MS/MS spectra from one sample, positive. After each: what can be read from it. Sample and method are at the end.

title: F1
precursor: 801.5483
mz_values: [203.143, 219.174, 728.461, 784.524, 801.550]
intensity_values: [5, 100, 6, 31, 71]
ann: ["C14H19O+", "C15H23O+", "C44H62N3O6+ (loss of C4H11N)", "C48H70N3O6+ (loss of NH3)", "C48H73N4O6+ (precursor)"]
Interpretation: Tentatively Irganox 3114, CC(C)(C)c1cc(Cn2c(=O)n(Cc3cc(C(C)(C)C)c(O)c(C(C)(C)C)c3)c(=O)n(Cc3cc(C(C)(C)C)c(O)c(C(C)(C)C)c3)c2=O)cc(C(C)(C)C)c1O (C48H69N3O6, [M+NH4]+). RT 5.7 min.
Structure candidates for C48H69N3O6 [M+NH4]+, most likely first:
Irganox 3114, CC(C)(C)c1cc(Cn2c(=O)n(Cc3cc(C(C)(C)C)c(O)c(C(C)(C)C)c3)c(=O)n(Cc3cc(C(C)(C)C)c(O)c(C(C)(C)C)c3)c2=O)cc(C(C)(C)C)c1O (66%)
other (34%)

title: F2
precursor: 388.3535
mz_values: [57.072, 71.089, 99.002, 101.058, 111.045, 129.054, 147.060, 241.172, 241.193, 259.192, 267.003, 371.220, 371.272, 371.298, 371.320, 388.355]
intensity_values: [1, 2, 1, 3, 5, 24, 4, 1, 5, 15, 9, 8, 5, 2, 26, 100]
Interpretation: Ion formula C24H47NNaO+; adduct and structure open. Another ion of the same compound would help confirm this. RT 5.5 min.

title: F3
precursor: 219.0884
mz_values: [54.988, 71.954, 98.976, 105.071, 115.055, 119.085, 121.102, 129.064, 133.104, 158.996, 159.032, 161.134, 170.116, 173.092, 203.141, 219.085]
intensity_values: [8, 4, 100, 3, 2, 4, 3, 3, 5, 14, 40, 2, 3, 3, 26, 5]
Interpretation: Reads as metal adduct ion. This scan alone may not settle the call. RT 5.3 min.

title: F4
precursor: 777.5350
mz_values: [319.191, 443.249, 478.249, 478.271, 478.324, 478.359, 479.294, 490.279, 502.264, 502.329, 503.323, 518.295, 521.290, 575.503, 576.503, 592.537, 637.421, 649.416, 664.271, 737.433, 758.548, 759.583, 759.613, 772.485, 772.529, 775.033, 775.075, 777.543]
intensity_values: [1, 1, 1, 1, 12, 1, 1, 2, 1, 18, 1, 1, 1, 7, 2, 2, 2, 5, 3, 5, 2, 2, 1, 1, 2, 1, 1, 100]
ann: [null, "C18H40N2O8P+", null, null, null, null, null, "C20H45NO10P+", null, "C26H49NO6P+", null, null, "C25H46O9P+", null, null, null, "C31H62N2O9P+", "C32H62N2O9P+", null, null, null, null, null, null, null, null, null, "C40H78N2O10P+ (precursor)"]
Interpretation: Best ion formula, uncertain: C40H78N2O10P+. This scan alone may not settle the call. RT 6.2 min.

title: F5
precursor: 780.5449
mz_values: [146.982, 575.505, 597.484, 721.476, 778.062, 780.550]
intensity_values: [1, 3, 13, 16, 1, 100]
ann: ["C2H5NaO4P+", "C37H67O4+", null, "C39H71NaO8P+ (loss of C3H9N)", null, "C42H80NNaO8P+ (precursor)"]
Interpretation: C42H80NNaO8P+; most likely C42H80NO8P as [M+Na]+. No structure assigned. RT 6.2 min.

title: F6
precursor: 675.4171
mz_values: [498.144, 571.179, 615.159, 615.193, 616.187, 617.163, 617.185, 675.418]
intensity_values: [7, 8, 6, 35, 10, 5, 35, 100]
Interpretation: Best ion formula, uncertain: C40H60NaO7+. Another ion of the same compound would help confirm this. RT 5.5 min.

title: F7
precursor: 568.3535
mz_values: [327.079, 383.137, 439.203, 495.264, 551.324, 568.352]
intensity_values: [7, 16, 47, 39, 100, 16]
ann: ["C18H16O4P+", null, "C26H32O4P+", "C30H40O4P+ (loss of C4H11N)", "C34H48O4P+ (loss of NH3)", "C34H51NO4P+ (precursor)"]
Interpretation: C34H51NO4P+; most likely C34H47O4P as [M+NH4]+. No structure assigned. RT 5.7 min.
Structure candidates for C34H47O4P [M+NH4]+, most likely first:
bis(2,4-ditert-butylphenyl) phenyl phosphate, CC(C)(C)c1ccc(OP(=O)(Oc2ccccc2)Oc2ccc(C(C)(C)C)cc2C(C)(C)C)c(C(C)(C)C)c1 (22%)
CC(C)(C)c1ccc(OP(=O)(Oc2ccc(C(C)(C)C)cc2)Oc2ccc(C(C)(C)C)cc2C(C)(C)C)cc1 (in silico) (12%)
other (66%)

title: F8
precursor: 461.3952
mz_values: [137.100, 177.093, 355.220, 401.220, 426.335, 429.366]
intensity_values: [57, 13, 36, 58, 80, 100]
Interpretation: Best ion formula, uncertain: C30H53O3+. This scan alone may not settle the call. RT 5.2 min.

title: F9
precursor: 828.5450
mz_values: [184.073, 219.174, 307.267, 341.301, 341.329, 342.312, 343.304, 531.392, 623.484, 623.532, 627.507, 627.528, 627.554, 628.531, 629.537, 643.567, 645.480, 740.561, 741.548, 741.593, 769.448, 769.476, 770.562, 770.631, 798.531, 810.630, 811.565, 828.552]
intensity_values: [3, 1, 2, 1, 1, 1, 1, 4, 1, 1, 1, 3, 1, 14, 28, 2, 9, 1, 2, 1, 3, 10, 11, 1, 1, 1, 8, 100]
ann: [null, "C15H23O+", null, null, null, "C22H41NNa+", null, null, null, null, null, null, null, null, null, null, null, "C42H79NO7P+ (loss of C4HNaO)", null, null, null, "C43H71NaO8P+ (loss of C3H9N)", null, null, null, null, null, "C46H80NNaO8P+ (precursor)"]
Interpretation: C46H80NNaO8P+; most likely C46H80NO8P as [M+Na]+. No structure assigned. Class: Glycerophospholipids. RT 6.1 min.

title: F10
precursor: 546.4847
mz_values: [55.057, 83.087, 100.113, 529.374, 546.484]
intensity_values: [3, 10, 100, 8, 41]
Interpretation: Low-mass fragments fit 100.113 C6H14N+. Tentative formulas, best first: C35H64NO3+ 0.41. RT 5.5 min.

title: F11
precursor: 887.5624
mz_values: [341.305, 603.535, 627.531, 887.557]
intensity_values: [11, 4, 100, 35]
ann: ["C21H41O3+", "C39H71O4+", "C41H71O4+", "C47H84O13P+ (precursor)"]
Interpretation: A weak lead: PI 38:4, C47H83O13P, [M+H]+. RT 6.0 min.

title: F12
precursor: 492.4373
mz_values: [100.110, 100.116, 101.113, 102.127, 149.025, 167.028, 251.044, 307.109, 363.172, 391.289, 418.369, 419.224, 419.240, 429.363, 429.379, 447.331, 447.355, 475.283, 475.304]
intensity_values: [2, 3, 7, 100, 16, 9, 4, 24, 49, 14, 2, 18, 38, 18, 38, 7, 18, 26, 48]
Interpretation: Best ion formula, uncertain: C31H58NO3+. This scan alone may not settle the call. RT 5.5 min.

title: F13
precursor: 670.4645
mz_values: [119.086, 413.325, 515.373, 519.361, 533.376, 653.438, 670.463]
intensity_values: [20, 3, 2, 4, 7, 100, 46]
ann: ["C9H11+", null, null, null, null, "C40H61O7+ (loss of NH3)", "C40H64NO7+ (precursor)"]
Interpretation: C40H64NO7+; most likely C40H60O7 as [M+NH4]+. No structure assigned. RT 5.4 min.
Structure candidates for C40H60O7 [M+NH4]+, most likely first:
CCCCCCCCCCCCCCCCCC(=O)OCC(O)C1OC(c2ccc(C)cc2)OC2COC(c3ccc(C)cc3)OC21 (30%)
CCCCCCCCCCCCCCCCCC(=O)OCC(O)C1OC(c2ccc(C)c(C)c2)OC2COC(c3ccccc3)OC21 (in silico) (3%)
CCCCCCCCCCCCCCCC(=O)OCC(O)C1OC(c2ccc(CC)cc2)OC2COC(c3ccc(CC)cc3)OC21 (in silico) (3%)
other (64%)

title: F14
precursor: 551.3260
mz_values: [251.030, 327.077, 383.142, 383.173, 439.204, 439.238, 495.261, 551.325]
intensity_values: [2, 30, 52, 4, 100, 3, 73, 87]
ann: [null, "C18H16O4P+", "C22H24O4P+", null, "C26H32O4P+", null, null, "C34H48O4P+ (precursor)"]
Interpretation: Tentatively bis(2,4-ditert-butylphenyl) phenyl phosphate, CC(C)(C)c1ccc(OP(=O)(Oc2ccccc2)Oc2ccc(C(C)(C)C)cc2C(C)(C)C)c(C(C)(C)C)c1 (C34H47O4P, [M+H]+). Class: Organic phosphoric acids and derivatives. RT 5.7 min.
Structure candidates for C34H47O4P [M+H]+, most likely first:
bis(2,4-ditert-butylphenyl) phenyl phosphate, CC(C)(C)c1ccc(OP(=O)(Oc2ccccc2)Oc2ccc(C(C)(C)C)cc2C(C)(C)C)c(C(C)(C)C)c1 (55%)
other (45%)

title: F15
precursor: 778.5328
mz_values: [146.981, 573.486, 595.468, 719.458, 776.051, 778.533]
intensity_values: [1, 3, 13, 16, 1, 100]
ann: ["C2H5NaO4P+", null, null, "C39H69NaO8P+ (loss of C3H9N)", null, "C42H78NNaO8P+ (precursor)"]
Interpretation: Best ion formula, uncertain: C42H78NNaO8P+. RT 5.7 min.

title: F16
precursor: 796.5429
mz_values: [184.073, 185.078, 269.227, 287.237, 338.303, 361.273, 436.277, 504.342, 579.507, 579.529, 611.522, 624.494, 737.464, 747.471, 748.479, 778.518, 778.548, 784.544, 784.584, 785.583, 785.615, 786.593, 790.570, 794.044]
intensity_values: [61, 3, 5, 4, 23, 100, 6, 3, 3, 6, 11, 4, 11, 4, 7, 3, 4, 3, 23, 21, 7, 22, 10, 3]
ann: ["C5H15NO4P+", null, "C20H29+", "C20H31O+", "C21H40NO2+", "C23H37O3+", null, null, null, null, "C37H71O6+", null, null, null, null, null, null, null, null, null, null, null, null, null]
Interpretation: A weak lead: PS O-38:5, C44H78NO9P, [M+H]+. RT 6.3 min.

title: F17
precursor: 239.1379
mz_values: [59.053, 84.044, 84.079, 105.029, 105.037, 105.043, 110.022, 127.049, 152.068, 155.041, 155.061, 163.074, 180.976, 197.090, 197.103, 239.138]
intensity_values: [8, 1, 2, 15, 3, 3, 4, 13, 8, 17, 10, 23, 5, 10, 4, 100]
ann: [null, "C4H6NO+", null, "C2H5N2O3+", null, null, null, "C5H7N2O2+", null, null, "C10H7N2+ (loss of C2H12O3)", "C10H11O2+ (loss of C2H8N2O)", null, null, null, "C12H19N2O3+ (precursor)"]
Interpretation: Best ion formula, uncertain: C12H19N2O3+. The call may need more than this one scan. RT 5.4 min.

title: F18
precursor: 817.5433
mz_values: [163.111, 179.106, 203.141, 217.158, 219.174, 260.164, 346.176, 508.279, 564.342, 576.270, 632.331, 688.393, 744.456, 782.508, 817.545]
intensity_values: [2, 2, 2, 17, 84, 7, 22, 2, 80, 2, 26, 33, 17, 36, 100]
ann: [null, null, null, "C15H21O+", "C15H23O+", "C16H22NO2+", "C18H24N3O4+", null, "C33H46N3O5+", null, "C36H46N3O7+", "C40H54N3O7+", "C44H62N3O7+ (loss of C4H11N)", "C48H68N3O6+ (loss of H2O + NH3)", "C48H73N4O7+ (precursor)"]
Interpretation: C48H73N4O7+; most likely C48H69N3O7 as [M+NH4]+. No structure assigned. RT 5.4 min.
Structure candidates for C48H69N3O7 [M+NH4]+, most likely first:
CC(C)(C)c1cc(Cn2c(=O)n(Cc3cc(C(C)(C)C)c(O)c(C(C)(C)C)c3)c(=O)n(C(O)c3cc(C(C)(C)C)c(O)c(C(C)(C)C)c3)c2=O)cc(C(C)(C)C)c1O (in silico) (12%)
CC(C)(C)c1cc(Cn2c(=O)n(Cc3cc(C(C)(C)C)c(O)c(C(C)(C)C)c3)c(=O)n(Cc3cc(C(C)(C)C)c(O)c(C(C)(C)CO)c3)c2=O)cc(C(C)(C)C)c1O (in silico) (4%)
other (84%)

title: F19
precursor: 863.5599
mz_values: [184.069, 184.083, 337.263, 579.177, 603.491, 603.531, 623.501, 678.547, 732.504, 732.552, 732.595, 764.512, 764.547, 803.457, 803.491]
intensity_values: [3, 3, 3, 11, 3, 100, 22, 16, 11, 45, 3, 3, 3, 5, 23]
ann: [null, null, null, null, null, "C39H71O4+", "C34H72O7P+", "C41H74O7+•", null, "C44H76O8+•", null, null, null, null, null]
Interpretation: C45H84O13P+; most likely C45H83O13P as [M+H]+. No structure assigned. This scan alone may not settle the call. RT 6.0 min.

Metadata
Source given for the study: Homo sapiens
Title: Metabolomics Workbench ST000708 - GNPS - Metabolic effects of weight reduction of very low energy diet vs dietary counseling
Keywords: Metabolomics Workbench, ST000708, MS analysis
